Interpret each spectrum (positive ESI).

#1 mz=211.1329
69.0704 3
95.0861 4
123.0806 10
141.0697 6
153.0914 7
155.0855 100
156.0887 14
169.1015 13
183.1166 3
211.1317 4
C12H19O3+; most likely C12H18O3 as [M+H]+. No structure assigned. Elutes at 481 s.

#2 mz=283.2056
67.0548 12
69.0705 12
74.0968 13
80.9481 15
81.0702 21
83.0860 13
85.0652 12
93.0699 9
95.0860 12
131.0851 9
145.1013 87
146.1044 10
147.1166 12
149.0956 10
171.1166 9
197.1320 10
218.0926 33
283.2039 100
Small ions: 171.1166 C13H15+, 147.1166 C11H15+, 145.1013 C11H13+, 95.0860 C7H11+, 93.0699 C7H9+, 85.0652 C5H9O+, 83.0860 C6H11+, 81.0702 C6H9+, 74.0968 C4H12N+. Formula: undetermined. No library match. Elutes at 487 s.

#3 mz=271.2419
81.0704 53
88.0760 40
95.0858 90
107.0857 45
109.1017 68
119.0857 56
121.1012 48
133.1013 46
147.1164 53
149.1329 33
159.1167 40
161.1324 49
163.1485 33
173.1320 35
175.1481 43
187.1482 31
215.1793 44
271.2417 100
Precursor loses C4H8 to 215.1793. Small ions: 163.1485 C12H19+, 161.1324 C12H17+, 159.1167 C12H15+, 149.1329 C11H17+, 133.1013 C10H13+, 121.1012 C9H13+, 119.0857 C9H11+, 109.1017 C8H13+, 107.0857 C8H11+, 95.0858 C7H11+, 81.0704 C6H9+. Formula: undetermined. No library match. Elutes at 490 s.

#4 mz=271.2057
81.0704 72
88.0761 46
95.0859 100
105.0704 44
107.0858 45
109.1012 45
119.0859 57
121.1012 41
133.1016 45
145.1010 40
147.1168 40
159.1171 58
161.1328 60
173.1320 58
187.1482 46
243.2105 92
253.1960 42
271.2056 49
Precursor loses H2O to 253.1960, CO to 243.2105. Small ions: 161.1328 C12H17+, 159.1171 C12H15+, 147.1168 C11H15+, 145.1010 C11H13+, 133.1016 C10H13+, 121.1012 C9H13+, 119.0859 C9H11+, 109.1012 C8H13+, 107.0858 C8H11+, 105.0704 C8H9+, 95.0859 C7H11+, 81.0704 C6H9+. Formula: undetermined. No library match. Elutes at 493 s.

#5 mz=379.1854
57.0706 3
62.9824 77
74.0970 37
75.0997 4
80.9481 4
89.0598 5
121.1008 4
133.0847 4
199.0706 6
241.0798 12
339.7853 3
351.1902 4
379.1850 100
Small ions: 89.0598 C4H9O2+, 74.0970 C4H12N+. Formula: undetermined. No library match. Elutes at 495 s.

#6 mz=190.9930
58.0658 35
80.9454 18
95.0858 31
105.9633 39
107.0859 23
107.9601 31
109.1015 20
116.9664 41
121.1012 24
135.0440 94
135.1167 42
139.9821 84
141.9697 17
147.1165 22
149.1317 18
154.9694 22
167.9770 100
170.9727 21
Likely inorganic or metal-containing ion. Elutes at 496 s.

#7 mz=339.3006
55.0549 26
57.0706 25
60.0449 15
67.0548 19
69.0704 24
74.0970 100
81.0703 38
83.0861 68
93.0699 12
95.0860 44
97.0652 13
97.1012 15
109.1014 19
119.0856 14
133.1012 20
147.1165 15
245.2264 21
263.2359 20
Ion formula probably C20H39N2O2+. Another ion of the same compound would help confirm this. Elutes at 497 s.
Annotated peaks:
55.0549 C4H7+
57.0706 C4H9+
60.0449 C2H6NO+
67.0548 C5H7+
69.0704 C5H9+
74.0970 C4H12N+
81.0703 C6H9+
83.0861 C6H11+
93.0699 C7H9+
95.0860 C7H11+
97.0652 C6H9O+
97.1012 C7H13+
109.1014 C8H13+
119.0856 C9H11+
133.1012 C10H13+
147.1165 C11H15+
245.2264 C18H29+ (C2H10N2O2 lost)

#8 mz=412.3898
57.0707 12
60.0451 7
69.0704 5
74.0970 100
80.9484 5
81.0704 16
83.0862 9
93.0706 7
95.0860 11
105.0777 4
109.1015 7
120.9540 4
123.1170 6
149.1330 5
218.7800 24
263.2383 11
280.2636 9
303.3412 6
Ion formula probably C24H50N3O2+. Another ion of the same compound would help confirm this. Elutes at 499 s.
Annotated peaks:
57.0707 C4H9+
60.0451 C2H6NO+
69.0704 C5H9+
74.0970 C4H12N+
81.0704 C6H9+
83.0862 C6H11+
93.0706 C7H9+
95.0860 C7H11+
109.1015 C8H13+
123.1170 C9H15+
149.1330 C11H17+
280.2636 C18H34NO+

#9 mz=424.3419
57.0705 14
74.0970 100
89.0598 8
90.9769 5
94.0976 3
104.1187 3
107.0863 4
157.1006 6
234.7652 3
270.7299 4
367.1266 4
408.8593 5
Ion formula probably C25H46NO4+. Elutes at 500 s.
Annotated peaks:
57.0705 C4H9+
74.0970 C4H12N+
107.0863 C8H11+
157.1006 C12H13+

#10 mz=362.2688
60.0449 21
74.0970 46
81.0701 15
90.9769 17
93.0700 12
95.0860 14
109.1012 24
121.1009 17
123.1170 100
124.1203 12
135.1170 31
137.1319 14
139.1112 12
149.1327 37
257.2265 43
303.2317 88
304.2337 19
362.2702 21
C22H36NO3+; most likely C22H35NO3 as [M+H]+. No structure assigned. Elutes at 501 s.
Annotated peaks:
60.0449 C2H6NO+
74.0970 C4H12N+
81.0701 C6H9+
93.0700 C7H9+
95.0860 C7H11+
109.1012 C8H13+
121.1009 C9H13+
123.1170 C9H15+
135.1170 C10H15+
137.1319 C10H17+
139.1112 C9H15O+
149.1327 C11H17+
257.2265 C19H29+
303.2317 C20H31O2+ (C2H5NO lost)
362.2702 C22H36NO3+ precursor

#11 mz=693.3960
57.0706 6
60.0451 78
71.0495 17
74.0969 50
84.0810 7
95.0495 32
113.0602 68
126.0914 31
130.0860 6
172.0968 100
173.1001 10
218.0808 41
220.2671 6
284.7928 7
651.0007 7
Small ions: 172.0968 C8H14NO3+, 130.0860 C6H12NO2+, 126.0914 C7H12NO+, 113.0602 C6H9O2+, 95.0495 C6H7O+, 84.0810 C5H10N+, 74.0969 C4H12N+, 71.0495 C4H7O+. Formula: undetermined. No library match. Elutes at 509 s.

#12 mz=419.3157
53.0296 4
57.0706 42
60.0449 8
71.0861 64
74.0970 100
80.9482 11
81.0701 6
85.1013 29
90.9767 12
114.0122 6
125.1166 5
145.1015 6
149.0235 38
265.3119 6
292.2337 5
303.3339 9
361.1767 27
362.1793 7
C26H43O4+; most likely C26H42O4 as [M+H]+. No structure assigned. Elutes at 509 s.
Chance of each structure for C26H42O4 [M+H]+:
Diisononyl phthalate, CC(C)CCCCCCOC(=O)c1ccccc1C(=O)OCCCCCCC(C)C 0.30
Bis(3,5,5-trimethylhexyl) phthalate, CC(CCOC(=O)c1ccccc1C(=O)OCCC(C)CC(C)(C)C)CC(C)(C)C 0.06
CC(C)CCCCCCCOC(=O)c1ccccc1C(=O)OCCCCCC(C)C 0.03
something else 0.61
Annotated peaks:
57.0706 C4H9+
71.0861 C5H11+
81.0701 C6H9+
85.1013 C6H13+
145.1015 C11H13+
149.0235 C8H5O3+

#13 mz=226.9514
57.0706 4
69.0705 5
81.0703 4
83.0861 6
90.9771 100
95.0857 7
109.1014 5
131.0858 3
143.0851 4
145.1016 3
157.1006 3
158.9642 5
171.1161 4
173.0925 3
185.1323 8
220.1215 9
Reads as salt cluster ion (C3H3O6Na4+). Elutes at 521 s.

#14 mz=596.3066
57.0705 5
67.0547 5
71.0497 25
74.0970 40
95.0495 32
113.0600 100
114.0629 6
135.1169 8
Ion formula probably C30H46NO11+. Elutes at 523 s.
Annotated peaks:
57.0705 C4H9+
67.0547 C5H7+
71.0497 C4H7O+
95.0495 C6H7O+
113.0600 C6H9O2+
135.1169 C10H15+

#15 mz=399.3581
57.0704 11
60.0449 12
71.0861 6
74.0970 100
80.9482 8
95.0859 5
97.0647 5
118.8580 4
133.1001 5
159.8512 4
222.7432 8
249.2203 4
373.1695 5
Small ions: 71.0861 C5H11+, 60.0449 C2H6NO+. Formula: undetermined. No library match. Elutes at 523 s.

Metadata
Source given for the study: environmental samples
Instrument: Q Exactive HF
Preparation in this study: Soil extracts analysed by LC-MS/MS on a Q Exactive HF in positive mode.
Material: forest soil
Method: positive mode LC-MS/MS, Q Exactive HF
Setting: forest
Data set: Tuebingen Forest Soil Meta-Metabolome
